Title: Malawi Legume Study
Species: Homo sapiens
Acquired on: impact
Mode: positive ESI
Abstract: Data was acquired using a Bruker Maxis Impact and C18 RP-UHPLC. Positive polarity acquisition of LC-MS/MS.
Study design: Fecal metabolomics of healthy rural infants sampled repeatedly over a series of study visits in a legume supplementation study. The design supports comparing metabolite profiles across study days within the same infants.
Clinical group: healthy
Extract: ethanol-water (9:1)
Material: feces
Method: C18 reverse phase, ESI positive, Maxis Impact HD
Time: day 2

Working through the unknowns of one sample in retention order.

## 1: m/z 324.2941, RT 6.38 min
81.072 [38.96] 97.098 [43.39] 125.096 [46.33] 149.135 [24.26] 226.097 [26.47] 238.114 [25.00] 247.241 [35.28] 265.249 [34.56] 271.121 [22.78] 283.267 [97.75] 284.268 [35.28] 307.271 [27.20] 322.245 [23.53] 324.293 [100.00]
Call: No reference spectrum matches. Formula: undetermined.

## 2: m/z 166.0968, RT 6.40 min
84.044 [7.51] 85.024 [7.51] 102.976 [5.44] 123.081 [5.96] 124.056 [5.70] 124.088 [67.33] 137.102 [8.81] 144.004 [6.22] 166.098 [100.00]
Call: Likely formula C8H11N3O ([M+H]+, ion C8H12N3O+). This scan alone may not settle the call.
Chance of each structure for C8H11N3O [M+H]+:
  0.06 N-(2,5-dimethylpyrimidin-4-yl)acetamide, CC(=O)Nc1nc(C)ncc1C (in silico)
  0.04 N-(2,6-dimethylpyrimidin-4-yl)acetamide, CC(=O)Nc1cc(C)nc(C)n1 (in silico)
  0.04 N-(4,6-dimethylpyrimidin-2-yl)acetamide, CC(=O)Nc1nc(C)cc(C)n1
  0.86 other
Fragment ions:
  m/z 84.044 C4H6NO+ loss of C4H6N2
  m/z 124.088 C6H10N3+ loss of C2H2O
  m/z 166.098 C8H12N3O+ (precursor)

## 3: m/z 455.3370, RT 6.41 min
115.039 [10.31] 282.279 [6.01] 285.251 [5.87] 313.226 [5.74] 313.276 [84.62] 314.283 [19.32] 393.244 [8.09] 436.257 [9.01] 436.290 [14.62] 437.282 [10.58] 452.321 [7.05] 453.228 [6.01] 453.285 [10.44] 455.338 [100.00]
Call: Tentative composition C24H48NaO6+. This scan alone may not settle the call.
Fragment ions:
  m/z 115.039 C5H7O3+
  m/z 313.276 C19H37O3+ loss of C5H11NaO3
  m/z 455.338 C24H48NaO6+ (precursor)

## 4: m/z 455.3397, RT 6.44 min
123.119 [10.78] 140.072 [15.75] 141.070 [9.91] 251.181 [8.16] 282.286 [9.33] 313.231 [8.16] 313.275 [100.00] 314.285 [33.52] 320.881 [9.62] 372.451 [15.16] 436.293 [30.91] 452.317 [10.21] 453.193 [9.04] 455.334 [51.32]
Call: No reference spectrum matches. Formula: undetermined. Low-mass fragments fit 141.070 C11H9+, 140.072 C7H10NO2+.

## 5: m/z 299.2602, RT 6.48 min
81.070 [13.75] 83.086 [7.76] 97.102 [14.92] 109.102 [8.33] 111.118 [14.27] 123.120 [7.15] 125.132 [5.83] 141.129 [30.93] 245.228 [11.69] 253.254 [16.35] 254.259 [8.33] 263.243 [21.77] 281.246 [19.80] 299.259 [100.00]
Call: Likely formula C18H34O3 ([M+H]+, ion C18H35O3+).
Chance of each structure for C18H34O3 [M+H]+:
  0.26 10-Oxooctadecanoic acid, CCCCCCCCC(=O)CCCCCCCCC(=O)O
  0.05 FA 18:1+1O, CCCCCCCCC1OC1CCCCCCCC(=O)O
  0.69 other
Fragment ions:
  m/z 81.070 C6H9+
  m/z 83.086 C6H11+
  m/z 97.102 C7H13+
  m/z 109.102 C8H13+ loss of C10H22O3
  m/z 111.118 C8H15+ loss of C10H20O3
  m/z 125.132 C9H17+ loss of C9H18O3
  m/z 141.129 C9H17O+ loss of C9H18O2
  m/z 245.228 C18H29+ loss of 3 H2O
  m/z 253.254 C17H33O+ loss of CH2O2
  m/z 281.246 C18H33O2+ loss of H2O
  m/z 299.259 C18H35O3+ (precursor)

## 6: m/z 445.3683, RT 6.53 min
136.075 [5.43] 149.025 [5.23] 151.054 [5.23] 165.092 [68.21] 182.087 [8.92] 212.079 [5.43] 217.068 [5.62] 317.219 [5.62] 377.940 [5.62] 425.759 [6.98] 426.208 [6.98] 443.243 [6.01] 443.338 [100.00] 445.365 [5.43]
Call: The ion is C29H49O3+. This scan alone may not settle the call. Much of the strong signal is not assigned to this ion.

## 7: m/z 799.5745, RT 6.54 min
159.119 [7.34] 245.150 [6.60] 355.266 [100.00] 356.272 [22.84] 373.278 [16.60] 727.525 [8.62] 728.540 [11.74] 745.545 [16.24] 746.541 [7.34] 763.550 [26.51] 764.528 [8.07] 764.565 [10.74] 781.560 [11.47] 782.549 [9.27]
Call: Likely formula C48H78O9 ([M+H]+, ion C48H79O9+). Class: Steroids and steroid derivatives.
Chance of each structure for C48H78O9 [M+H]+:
  0.43 CC(CCC(=O)OC1CCC2(C)C(C1)CC(O)C1C2CC(O)C2(C)C(C(C)CCC(=O)O)CCC12)C1CCC2C3C(O)CC4CC(O)CCC4(C)C3CC(O)C12C
  0.06 CC(CCC(=O)OC(=O)CCC(C)C1CCC2C3C(O)CC4CC(O)CCC4(C)C3CC(O)C12C)C1CCC2C3C(O)CC4CC(O)CCC4(C)C3CC(O)C12C
  0.51 other
Fragment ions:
  m/z 355.266 C24H35O2+
  m/z 727.525 C48H71O5+ loss of H8O4
  m/z 745.545 C48H73O6+ loss of 3 H2O
  m/z 763.550 C48H75O7+ loss of 2 H2O
  m/z 781.560 C48H77O8+ loss of H2O

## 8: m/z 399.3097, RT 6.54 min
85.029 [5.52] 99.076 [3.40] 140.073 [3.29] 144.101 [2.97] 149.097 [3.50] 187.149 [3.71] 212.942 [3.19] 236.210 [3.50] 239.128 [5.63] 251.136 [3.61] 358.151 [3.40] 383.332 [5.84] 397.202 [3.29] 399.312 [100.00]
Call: Tentative composition C21H44NaO5+. Another ion of the same compound would help confirm this.

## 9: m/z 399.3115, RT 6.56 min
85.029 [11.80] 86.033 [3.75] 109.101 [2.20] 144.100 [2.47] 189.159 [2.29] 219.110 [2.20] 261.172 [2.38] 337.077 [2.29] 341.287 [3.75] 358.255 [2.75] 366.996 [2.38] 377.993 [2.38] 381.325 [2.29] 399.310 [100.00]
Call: Tentative composition C21H44NaO5+. Another ion of the same compound would help confirm this.

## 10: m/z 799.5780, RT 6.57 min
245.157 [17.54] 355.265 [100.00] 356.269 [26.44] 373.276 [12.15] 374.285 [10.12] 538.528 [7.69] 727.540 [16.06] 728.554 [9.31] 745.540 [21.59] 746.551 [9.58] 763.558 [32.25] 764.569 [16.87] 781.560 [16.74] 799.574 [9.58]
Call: Tentative composition C48H79O9+. This scan alone may not settle the call.
Chance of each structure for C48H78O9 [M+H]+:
  0.27 CC(CCC(=O)OC1CCC2(C)C(C1)CC(O)C1C2CC(O)C2(C)C(C(C)CCC(=O)O)CCC12)C1CCC2C3C(O)CC4CC(O)CCC4(C)C3CC(O)C12C
  0.03 CC(CCC(=O)OC(=O)CCC(C)C1CCC2C3C(O)CC4CC(O)CCC4(C)C3CC(O)C12C)C1CCC2C3C(O)CC4CC(O)CCC4(C)C3CC(O)C12C
  0.70 other
Fragment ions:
  m/z 355.265 C24H35O2+
  m/z 373.276 C24H37O3+
  m/z 745.540 C48H73O6+ loss of 3 H2O
  m/z 781.560 C48H77O8+ loss of H2O
  m/z 799.574 C48H79O9+ (precursor)

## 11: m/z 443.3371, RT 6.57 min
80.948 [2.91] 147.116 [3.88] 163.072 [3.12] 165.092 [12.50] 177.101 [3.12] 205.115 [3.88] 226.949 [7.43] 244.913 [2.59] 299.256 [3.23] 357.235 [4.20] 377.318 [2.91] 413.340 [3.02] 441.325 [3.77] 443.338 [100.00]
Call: Tentative composition C23H48NaO6+. Another ion of the same compound would help confirm this.

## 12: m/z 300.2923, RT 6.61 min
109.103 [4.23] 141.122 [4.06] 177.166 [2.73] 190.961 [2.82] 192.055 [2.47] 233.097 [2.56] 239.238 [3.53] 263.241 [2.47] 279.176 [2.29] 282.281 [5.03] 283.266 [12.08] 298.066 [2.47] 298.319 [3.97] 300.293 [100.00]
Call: Tentative composition C18H38NO2+.

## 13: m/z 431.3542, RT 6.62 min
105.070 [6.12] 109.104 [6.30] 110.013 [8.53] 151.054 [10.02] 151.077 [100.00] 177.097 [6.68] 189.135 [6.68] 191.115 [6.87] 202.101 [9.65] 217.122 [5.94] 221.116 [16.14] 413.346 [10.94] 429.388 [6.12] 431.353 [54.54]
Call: The ion is C28H47O3+. This scan alone may not settle the call.

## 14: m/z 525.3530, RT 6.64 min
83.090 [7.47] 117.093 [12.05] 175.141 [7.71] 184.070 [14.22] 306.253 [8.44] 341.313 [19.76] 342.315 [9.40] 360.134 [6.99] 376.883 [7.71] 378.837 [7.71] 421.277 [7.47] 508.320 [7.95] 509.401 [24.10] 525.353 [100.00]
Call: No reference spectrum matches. Formula: undetermined.

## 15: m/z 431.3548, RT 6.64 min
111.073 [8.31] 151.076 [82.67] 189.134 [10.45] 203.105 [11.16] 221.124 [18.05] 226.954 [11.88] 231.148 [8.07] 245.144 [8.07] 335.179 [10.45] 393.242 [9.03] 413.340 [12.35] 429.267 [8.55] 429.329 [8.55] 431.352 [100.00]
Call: The ion is C28H47O3+. This scan alone may not settle the call.

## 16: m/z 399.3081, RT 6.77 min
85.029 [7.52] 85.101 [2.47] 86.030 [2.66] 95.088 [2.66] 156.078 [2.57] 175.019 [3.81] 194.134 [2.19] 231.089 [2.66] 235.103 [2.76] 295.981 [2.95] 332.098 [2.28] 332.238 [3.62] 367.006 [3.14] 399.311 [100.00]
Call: The ion is C21H44NaO5+. Another ion of the same compound would help confirm this.

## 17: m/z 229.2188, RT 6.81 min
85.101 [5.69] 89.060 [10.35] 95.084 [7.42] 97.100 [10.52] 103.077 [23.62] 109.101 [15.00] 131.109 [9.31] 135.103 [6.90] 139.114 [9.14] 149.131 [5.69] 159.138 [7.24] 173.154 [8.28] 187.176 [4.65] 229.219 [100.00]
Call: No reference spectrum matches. Formula: undetermined. Low-mass fragments fit 103.077 C5H11O2+.

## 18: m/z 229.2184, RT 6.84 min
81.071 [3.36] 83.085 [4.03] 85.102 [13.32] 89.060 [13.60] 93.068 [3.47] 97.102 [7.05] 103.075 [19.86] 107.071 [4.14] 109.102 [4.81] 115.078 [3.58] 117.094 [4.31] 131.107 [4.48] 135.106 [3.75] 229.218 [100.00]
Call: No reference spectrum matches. Formula: undetermined. Low-mass fragments fit 97.102 C7H13+, 89.060 C4H9O2+, 85.102 C6H13+. Often a marker: 89.060 (polyethylene glycol unit); isomers are possible.

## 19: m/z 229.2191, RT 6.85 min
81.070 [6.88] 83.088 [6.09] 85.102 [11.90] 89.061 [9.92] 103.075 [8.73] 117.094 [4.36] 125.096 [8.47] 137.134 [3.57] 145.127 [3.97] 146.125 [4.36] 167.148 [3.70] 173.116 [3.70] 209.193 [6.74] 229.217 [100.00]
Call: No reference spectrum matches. Formula: undetermined.

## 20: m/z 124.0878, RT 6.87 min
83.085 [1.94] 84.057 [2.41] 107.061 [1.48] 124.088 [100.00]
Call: Tentative composition C6H10N3+. This scan alone may not settle the call.

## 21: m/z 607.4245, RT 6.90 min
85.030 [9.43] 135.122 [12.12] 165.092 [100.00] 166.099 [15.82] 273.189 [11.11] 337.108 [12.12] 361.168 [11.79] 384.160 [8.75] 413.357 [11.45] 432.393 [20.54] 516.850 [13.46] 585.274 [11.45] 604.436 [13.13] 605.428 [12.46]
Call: Tentative composition C35H59O8+. This scan alone may not settle the call.
Fragment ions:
  m/z 85.030 C4H5O2+
  m/z 165.092 C10H13O2+

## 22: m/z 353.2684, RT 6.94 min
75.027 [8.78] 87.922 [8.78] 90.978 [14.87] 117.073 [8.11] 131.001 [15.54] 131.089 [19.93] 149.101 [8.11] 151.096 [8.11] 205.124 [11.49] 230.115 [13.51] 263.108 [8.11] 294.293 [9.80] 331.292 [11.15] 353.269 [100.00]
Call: Tentative composition C21H37O4+. This scan alone may not settle the call.

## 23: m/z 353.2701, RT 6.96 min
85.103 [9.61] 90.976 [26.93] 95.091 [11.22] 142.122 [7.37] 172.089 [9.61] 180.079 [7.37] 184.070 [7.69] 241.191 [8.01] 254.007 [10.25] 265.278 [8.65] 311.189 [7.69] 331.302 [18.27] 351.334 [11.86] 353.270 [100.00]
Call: Tentative composition C21H37O4+. This scan alone may not settle the call.

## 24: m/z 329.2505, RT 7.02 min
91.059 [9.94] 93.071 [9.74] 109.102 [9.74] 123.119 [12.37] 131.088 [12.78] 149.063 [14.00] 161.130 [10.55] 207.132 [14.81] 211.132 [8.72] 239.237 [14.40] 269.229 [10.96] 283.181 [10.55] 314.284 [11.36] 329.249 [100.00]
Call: Tentative composition C22H33O2+. This scan alone may not settle the call.

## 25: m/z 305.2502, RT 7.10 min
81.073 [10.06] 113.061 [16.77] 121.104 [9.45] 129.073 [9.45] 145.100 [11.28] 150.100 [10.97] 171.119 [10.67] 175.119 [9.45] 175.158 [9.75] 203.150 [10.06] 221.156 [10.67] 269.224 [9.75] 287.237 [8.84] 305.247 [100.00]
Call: The ion is C20H33O2+. This scan alone may not settle the call.

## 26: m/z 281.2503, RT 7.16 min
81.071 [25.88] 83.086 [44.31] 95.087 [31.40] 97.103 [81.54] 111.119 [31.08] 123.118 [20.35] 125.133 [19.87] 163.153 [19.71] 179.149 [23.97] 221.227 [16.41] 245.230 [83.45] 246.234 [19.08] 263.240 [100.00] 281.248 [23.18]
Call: The ion is C18H33O2+. This scan alone may not settle the call.

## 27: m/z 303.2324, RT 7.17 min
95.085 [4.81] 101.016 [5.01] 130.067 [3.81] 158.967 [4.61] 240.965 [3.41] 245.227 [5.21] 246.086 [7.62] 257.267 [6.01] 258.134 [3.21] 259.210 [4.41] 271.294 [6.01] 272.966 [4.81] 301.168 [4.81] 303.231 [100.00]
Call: The ion is C20H31O2+. This scan alone may not settle the call.

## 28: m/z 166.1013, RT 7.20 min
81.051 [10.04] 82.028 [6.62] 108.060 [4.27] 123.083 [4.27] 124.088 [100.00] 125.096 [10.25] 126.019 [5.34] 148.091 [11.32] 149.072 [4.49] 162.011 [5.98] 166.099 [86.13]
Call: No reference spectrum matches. Formula: undetermined. Mass differences fit H2O to 148.091.

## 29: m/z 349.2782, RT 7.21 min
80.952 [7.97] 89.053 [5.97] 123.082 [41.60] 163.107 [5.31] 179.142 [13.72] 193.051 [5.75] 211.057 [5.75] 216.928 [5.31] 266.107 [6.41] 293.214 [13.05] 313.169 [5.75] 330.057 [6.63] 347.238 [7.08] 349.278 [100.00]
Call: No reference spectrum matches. Formula: undetermined. Mass differences fit C4H8 to 293.214. Low-mass fragments fit 163.107 C6H15N2O3+.
